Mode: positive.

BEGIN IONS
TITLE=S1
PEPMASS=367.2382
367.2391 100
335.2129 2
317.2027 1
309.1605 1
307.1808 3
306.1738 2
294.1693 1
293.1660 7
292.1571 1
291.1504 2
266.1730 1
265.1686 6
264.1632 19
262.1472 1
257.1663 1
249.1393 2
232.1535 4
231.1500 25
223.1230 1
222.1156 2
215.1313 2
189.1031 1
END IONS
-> C23H31N2O2+; most likely C23H30N2O2 as [M+H]+. No structure assigned. (p = 0.82). Elutes at 23.4 min.
Annotated peaks: 367.2391: C23H31N2O2+ precursor; 335.2129: C22H27N2O+; 307.1808: C20H23N2O+; 293.1660: C19H21N2O+; 264.1632: C18H20N2+•; 257.1663: C16H21N2O+; 249.1393: C17H17N2+; 231.1500: C14H19N2O+; 223.1230: C15H15N2+

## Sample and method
MS platform: maXis
Preparation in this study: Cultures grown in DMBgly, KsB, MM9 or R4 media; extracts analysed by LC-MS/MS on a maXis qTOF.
Study design: Paired omics dataset of Pseudomonas, Streptomyces and Nocardia strains grown in different media, with medium controls and blanks. Metabolites were profiled by LC-MS for molecular networking.
Medium: R4
Run type: medium control
Dataset: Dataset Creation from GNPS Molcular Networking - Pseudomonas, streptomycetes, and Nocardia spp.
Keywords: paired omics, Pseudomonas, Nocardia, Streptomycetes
